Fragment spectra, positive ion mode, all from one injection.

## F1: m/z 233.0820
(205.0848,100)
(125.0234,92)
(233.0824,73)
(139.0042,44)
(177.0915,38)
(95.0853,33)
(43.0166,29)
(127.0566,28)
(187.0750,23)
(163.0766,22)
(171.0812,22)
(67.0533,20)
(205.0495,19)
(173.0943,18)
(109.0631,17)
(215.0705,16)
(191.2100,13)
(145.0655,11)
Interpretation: Precursor loses H2O to 215.0705, CO to 205.0848, C2H4 to 205.0495, CH2O2 to 187.0750. Small ions: 125.0234 C6H5O3+, 95.0853 C7H11+, 67.0533 C5H7+. RT 4.8 min.

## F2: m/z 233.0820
(125.0229,100) = C6H5O3+
(139.0007,78)
(43.0171,62) = C2H3O+
(55.0175,34) = C3H3O+
(95.0841,33)
(93.0688,31) = C7H9+
(85.0636,19) = C5H9O+
(108.0553,18)
(105.0688,17) = C8H9+
(126.9824,16)
(135.0802,9) = C9H11O+
(53.0022,8) = C3HO+
(137.0266,8)
(107.0846,7)
(184.9330,4)
(112.9537,4)
(126.9961,4)
Interpretation: Likely formula C13H12O4 ([M+H]+, ion C13H13O4+). RT 4.8 min.

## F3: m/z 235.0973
(79.0539,100) = C6H7+
(77.0370,99)
(107.0158,90)
(43.0169,81) = C2H3O+
(91.0530,68) = C7H7+
(103.0528,62) = C8H7+
(107.0479,56) = C7H7O+
(130.9086,56)
(55.0173,52) = C3H3O+
(198.9282,52)
(93.0688,48) = C7H9+
(116.0621,31) = C9H8+•
(133.0820,25)
(131.0849,20) = C10H11+
(128.0594,19)
(128.9958,14)
(70.9570,12)
(115.0552,12)
Interpretation: Likely formula C13H14O4 ([M+H]+, ion C13H15O4+). RT 4.8 min.
Structure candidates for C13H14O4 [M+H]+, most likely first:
- 2-phenyl-4,4a,8,8a-tetrahydropyrano[3,2-d][1,3]dioxin-8-ol, OC1C=COC2COC(c3ccccc3)OC12: 14%
- something else: 86%

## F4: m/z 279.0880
(93.0694,100) = C7H9+
(77.0384,96) = C6H5+
(91.0535,46) = C7H7+
(68.9969,38) = C3HO2+
(121.0639,36) = C8H9O+
(71.0125,25) = C3H3O2+
(123.0068,23)
(103.0533,20) = C8H7+
(99.0072,15) = C4H3O3+
(43.0168,10) = C2H3O+
(115.0552,6)
(55.0170,5) = C3H3O+
(67.0538,5) = C5H7+
(41.0384,4) = C3H5+
(119.0485,4)
(147.0459,4)
(72.9359,4)
(215.0702,3)
Interpretation: Likely formula C14H14O6 ([M+H]+, ion C14H15O6+). RT 4.8 min.

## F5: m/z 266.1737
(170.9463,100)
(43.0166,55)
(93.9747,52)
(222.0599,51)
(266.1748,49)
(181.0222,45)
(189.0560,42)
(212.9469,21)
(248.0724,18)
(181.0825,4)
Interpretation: The ion is C13H25NNaO3+. Another ion of the same compound would help confirm this. Some main peaks are unassigned, so the spectrum may be mixed. RT 4.8 min.

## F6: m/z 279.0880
(121.0639,100) = C8H9O+
(93.0693,39) = C7H9+
(166.9974,37)
(123.0072,25)
(99.0071,13) = C4H3O3+
(77.0378,8) = C6H5+
(71.0122,8) = C3H3O2+
(91.0539,7) = C7H7+
(95.0854,6) = C7H11+
(173.0589,6) = C11H9O2+
(197.0608,4)
(148.9891,3)
(201.0538,3)
(215.0706,3)
(243.0635,3)
(79.0538,3)
(147.0803,3)
Interpretation: Likely formula C14H14O6 ([M+H]+, ion C14H15O6+). RT 4.9 min.

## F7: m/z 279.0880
(77.0385,100) = C6H5+
(93.0692,66) = C7H9+
(91.0534,54) = C7H7+
(71.0126,34) = C3H3O2+
(43.0169,30) = C2H3O+
(121.0638,23) = C8H9O+
(68.9961,20) = C3HO2+
(103.0547,14) = C8H7+
(99.0079,12) = C4H3O3+
(123.0073,12)
(178.9308,4)
(55.0173,4) = C3H3O+
(67.0531,4) = C5H7+
(81.0325,4) = C5H5O+
(131.0832,3)
(69.0318,3)
Interpretation: Likely formula C14H14O6 ([M+H]+, ion C14H15O6+). RT 4.9 min.

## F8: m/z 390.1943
(193.0733,100)
(108.0549,39) = C5H6N3+
(182.0964,31) = C13H12N+
(130.0649,29) = C9H8N+
(149.0318,18) = C5H3N5O+•
(192.0655,18)
(109.0631,17) = C5H7N3+•
(165.0769,17) = C7H9N4O+
(81.0448,15) = C4H5N2+
(121.0633,13)
(120.0541,13) = C6H6N3+
(107.0409,11)
(137.0589,10) = C8H9O2+
(54.0341,9) = C3H4N+
(164.0701,9) = C9H10NO2+
(108.9956,8)
(122.0708,8) = C6H8N3+
(60.0439,8) = C2H6NO+
Interpretation: Likely Roquefortine C, C=CC(C)(C)C12CC3C(O)=NC(=Cc4cnc[nH]4)C(=O)N3C1Nc1ccccc12 (C22H23N5O2, [M+H]+). RT 4.9 min.
Structure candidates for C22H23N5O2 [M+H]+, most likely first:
- Roquefortine C, C=CC(C)(C)C12CC3C(O)=NC(=Cc4cnc[nH]4)C(=O)N3C1Nc1ccccc12: 73%
- C=CC(C)C12c3ccccc3NC1N1C(=O)C(=Cc3cnc[nH]3)NC(=O)C1C2C: 3%
- CC(C)=CCn1cc(CC2NC(=O)C(=Cc3cnc[nH]3)NC2=O)c2ccccc21: 3%
- something else: 21%

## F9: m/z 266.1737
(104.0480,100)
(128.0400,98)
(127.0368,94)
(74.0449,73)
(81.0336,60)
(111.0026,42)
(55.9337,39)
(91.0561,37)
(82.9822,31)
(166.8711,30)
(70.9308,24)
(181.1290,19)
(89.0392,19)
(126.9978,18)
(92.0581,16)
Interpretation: The ion is C13H25NNaO3+. Another ion of the same compound would help confirm this. Some main peaks are unassigned, so the spectrum may be mixed. RT 4.9 min.

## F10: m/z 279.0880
(91.0536,100) = C7H7+
(93.0693,92) = C7H9+
(77.0382,76) = C6H5+
(71.0125,42) = C3H3O2+
(103.0540,31) = C8H7+
(121.0644,29) = C8H9O+
(95.0125,27) = C5H3O2+
(68.9971,20) = C3HO2+
(105.0690,17) = C8H9+
(43.0168,15) = C2H3O+
(99.0075,10) = C4H3O3+
(115.0522,10)
(55.0173,9) = C3H3O+
(168.9585,6)
(131.0857,6) = C10H11+
(55.0532,5) = C4H7+
(107.0483,5) = C7H7O+
(53.0376,5) = C4H5+
Interpretation: Likely formula C14H14O6 ([M+H]+, ion C14H15O6+). RT 4.9 min.

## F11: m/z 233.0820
(205.0852,100) = C12H13O3+
(139.0037,96)
(203.0688,55) = C12H11O3+
(233.0809,54) = precursor
(215.0711,54)
(121.0643,45) = C8H9O+
(95.0842,37)
(145.0651,25) = C10H9O+
(187.0748,22) = C12H11O2+
(81.0692,22) = C6H9+
(129.0667,21)
(43.0167,21) = C2H3O+
(115.9548,20)
(125.0228,20) = C6H5O3+
(93.0691,20) = C7H9+
(135.0809,19) = C9H11O+
(187.0229,17)
(117.0695,17) = C9H9+
Interpretation: Likely formula C13H12O4 ([M+H]+, ion C13H13O4+). RT 4.9 min.

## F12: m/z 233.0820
(43.0172,100) = C2H3O+
(139.0006,56)
(95.0842,46)
(117.0696,30) = C9H9+
(93.0691,28) = C7H9+
(53.0017,27) = C3HO+
(145.0631,26)
(125.0236,25) = C6H5O3+
(91.0530,21) = C7H7+
(169.0211,17)
(79.0536,17) = C6H7+
(191.0694,15) = C11H11O3+
(173.9279,15)
(81.0703,14) = C6H9+
(84.9598,13)
(131.0850,13) = C10H11+
(95.0466,11)
(113.0216,9)
Interpretation: Best ion formula, uncertain: C13H13O4+. RT 4.9 min.

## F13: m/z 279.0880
(121.0639,100) = C8H9O+
(166.9969,32)
(93.0692,28) = C7H9+
(71.0123,20) = C3H3O2+
(173.0581,14) = C11H9O2+
(99.0065,14) = C4H3O3+
(123.0067,13)
(77.0385,12) = C6H5+
(201.0545,10) = C12H9O3+
(95.0850,9) = C7H11+
(91.0549,6) = C7H7+
(139.0033,5)
(225.0548,4) = C14H9O3+
(119.0858,3)
(215.0702,3)
Interpretation: Likely formula C14H14O6 ([M+H]+, ion C14H15O6+). RT 4.9 min.

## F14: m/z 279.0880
(93.0691,100) = C7H9+
(77.0382,81) = C6H5+
(91.0532,71) = C7H7+
(121.0637,41) = C8H9O+
(71.0126,32) = C3H3O2+
(95.0126,24) = C5H3O2+
(103.0538,24) = C8H7+
(43.0168,19) = C2H3O+
(99.0067,14) = C4H3O3+
(68.9965,14) = C3HO2+
(115.0526,9)
(56.9411,9)
(51.0219,7) = C4H3+
(124.9881,7)
(53.0010,7) = C3HO+
(55.0169,6) = C3H3O+
(149.9061,5)
(117.0696,4) = C9H9+
Interpretation: Likely formula C14H14O6 ([M+H]+, ion C14H15O6+). RT 4.9 min.

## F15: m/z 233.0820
(43.0167,100) = C2H3O+
(93.0693,84) = C7H9+
(139.0013,82)
(125.0231,75) = C6H5O3+
(163.0757,50) = C10H11O2+
(135.0779,27)
(79.0539,26) = C6H7+
(81.0696,24) = C6H9+
(165.0530,20) = C9H9O3+
(53.0012,19) = C3HO+
(131.0846,19) = C10H11+
(139.0389,19) = C7H7O3+
(121.0637,18) = C8H9O+
(55.0172,15) = C3H3O+
(95.0866,15)
(117.0694,14) = C9H9+
(144.0567,14) = C10H8O+•
(214.9744,14)
Interpretation: Likely formula C13H12O4 ([M+H]+, ion C13H13O4+). RT 4.9 min.

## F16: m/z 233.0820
(53.0014,100) = C3HO+
(77.0387,80) = C6H5+
(43.0169,50) = C2H3O+
(91.0532,33) = C7H7+
(128.0636,32)
(93.0688,29) = C7H9+
(65.0374,28) = C5H5+
(121.0287,26) = C7H5O2+
(117.0696,25) = C9H9+
(68.9964,23) = C3HO2+
(79.0537,21) = C6H7+
(67.0167,19) = C4H3O+
(55.0172,17) = C3H3O+
(127.0530,14) = C10H7+
(103.0521,14)
(92.0578,13)
(109.9785,13)
(67.0541,11) = C5H7+
Interpretation: Likely formula C13H12O4 ([M+H]+, ion C13H13O4+). RT 4.9 min.

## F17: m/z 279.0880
(121.0640,100) = C8H9O+
(93.0690,40) = C7H9+
(71.0123,39) = C3H3O2+
(166.9975,34)
(95.0846,16) = C7H11+
(91.0532,15) = C7H7+
(123.0063,14)
(173.0588,9) = C11H9O2+
(163.0741,9) = C10H11O2+
(215.0705,8) = C13H11O3+
(201.0556,7)
(149.9059,7)
(95.0125,7) = C5H3O2+
(187.0753,6) = C12H11O2+
(79.0538,6) = C6H7+
(77.0385,6) = C6H5+
(139.0035,6)
(55.0172,4) = C3H3O+
Interpretation: Likely formula C14H14O6 ([M+H]+, ion C14H15O6+). RT 5.0 min.

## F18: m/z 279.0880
(93.0692,100) = C7H9+
(91.0533,84) = C7H7+
(77.0384,73) = C6H5+
(103.0528,37) = C8H7+
(71.0123,29) = C3H3O2+
(123.0070,26)
(43.0166,23)
(95.0126,15) = C5H3O2+
(121.0638,15) = C8H9O+
(159.0806,12) = C11H11O+
(107.0476,9)
(95.0596,8)
(55.9351,8)
(95.0864,7)
(53.0007,7)
(115.0516,7)
(99.0059,6)
(78.0456,5)
Interpretation: Likely formula C14H14O6 ([M+H]+, ion C14H15O6+). RT 5.0 min.

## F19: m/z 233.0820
(95.0845,100)
(139.0019,91)
(233.0811,31) = precursor
(215.0708,29) = C13H11O3+
(145.0643,25) = C10H9O+
(205.0854,24) = C12H13O3+
(43.0167,21) = C2H3O+
(159.0771,20)
(191.0693,14) = C11H11O3+
(120.9908,13)
(79.0537,12) = C6H7+
(135.0791,10) = C9H11O+
(151.1115,10)
(91.0527,9)
(107.0841,8)
(113.0252,8)
(125.0231,8) = C6H5O3+
(129.0703,8) = C10H9+
Interpretation: The ion is C13H13O4+. RT 5.0 min.

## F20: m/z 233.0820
(139.0013,100)
(43.0169,92) = C2H3O+
(95.0845,35)
(117.0693,29) = C9H9+
(145.0655,29)
(67.0531,26) = C5H7+
(53.0018,26) = C3HO+
(93.0687,24) = C7H9+
(115.0531,22) = C9H7+
(79.0543,21) = C6H7+
(69.0327,20) = C4H5O+
(205.0136,19)
(95.0495,15) = C6H7O+
(125.0232,15) = C6H5O3+
(215.0704,15) = C13H11O3+
(107.0869,14)
(95.0122,14) = C5H3O2+
(109.0262,13)
Interpretation: Best ion formula, uncertain: C13H13O4+. RT 5.0 min.

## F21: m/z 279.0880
(121.0641,100) = C8H9O+
(166.9972,24)
(99.0070,16) = C4H3O3+
(123.0067,15)
(93.0696,15) = C7H9+
(95.0842,9) = C7H11+
(103.0533,9) = C8H7+
(215.0702,9) = C13H11O3+
(71.0123,8) = C3H3O2+
(91.0532,8) = C7H7+
(243.0630,7) = C14H11O4+
(163.0743,6) = C10H11O2+
(201.0540,6) = C12H9O3+
(139.0023,5)
(178.0308,5)
(187.0763,4)
(77.0375,4) = C6H5+
(105.0333,4)
Interpretation: Likely formula C14H14O6 ([M+H]+, ion C14H15O6+). RT 5.0 min.

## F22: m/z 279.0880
(77.0384,100) = C6H5+
(91.0534,96) = C7H7+
(93.0689,73) = C7H9+
(43.0169,61) = C2H3O+
(71.0122,53) = C3H3O2+
(121.0634,38) = C8H9O+
(68.9970,32) = C3HO2+
(123.0070,22)
(95.0127,22) = C5H3O2+
(103.0551,21)
(99.0074,15) = C4H3O3+
(115.0544,10) = C9H7+
(55.0173,10) = C3H3O+
(67.0529,9) = C5H7+
(51.0217,8) = C4H3+
(205.0924,7)
(123.0445,6) = C7H7O2+
(107.0477,5) = C7H7O+
Interpretation: Likely formula C14H14O6 ([M+H]+, ion C14H15O6+). RT 5.0 min.

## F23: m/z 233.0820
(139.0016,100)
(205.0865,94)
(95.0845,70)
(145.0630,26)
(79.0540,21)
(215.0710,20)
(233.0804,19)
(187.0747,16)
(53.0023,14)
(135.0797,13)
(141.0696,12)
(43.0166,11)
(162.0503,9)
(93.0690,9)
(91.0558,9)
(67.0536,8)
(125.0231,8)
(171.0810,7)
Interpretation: The ion is C13H13O4+. RT 5.0 min.

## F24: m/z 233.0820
(43.0168,100) = C2H3O+
(139.0027,96)
(95.0846,55)
(79.0536,45) = C6H7+
(53.0012,23) = C3HO+
(67.0535,20) = C5H7+
(93.0691,19) = C7H9+
(125.0231,12) = C6H5O3+
(129.0697,10) = C10H9+
(145.0631,10)
(117.0690,10) = C9H9+
(77.0384,10) = C6H5+
(135.0804,10) = C9H11O+
(120.9913,8)
(107.0834,8)
(55.0173,8) = C3H3O+
(109.0629,7)
(171.0802,6) = C12H11O+
Interpretation: Best ion formula, uncertain: C13H13O4+. RT 5.0 min.

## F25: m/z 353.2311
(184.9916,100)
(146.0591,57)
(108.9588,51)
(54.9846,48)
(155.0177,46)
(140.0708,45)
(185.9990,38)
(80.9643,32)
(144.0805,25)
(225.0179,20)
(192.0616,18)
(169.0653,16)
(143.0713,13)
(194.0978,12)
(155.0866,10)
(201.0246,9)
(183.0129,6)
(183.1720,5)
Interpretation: Small ions: 144.0805 C10H10N+, 140.0708 C7H10NO2+. RT 5.0 min.

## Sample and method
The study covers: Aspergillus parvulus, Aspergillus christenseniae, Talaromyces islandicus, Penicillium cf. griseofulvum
Acquired on: 6545 Q-TOF LC/MS
Data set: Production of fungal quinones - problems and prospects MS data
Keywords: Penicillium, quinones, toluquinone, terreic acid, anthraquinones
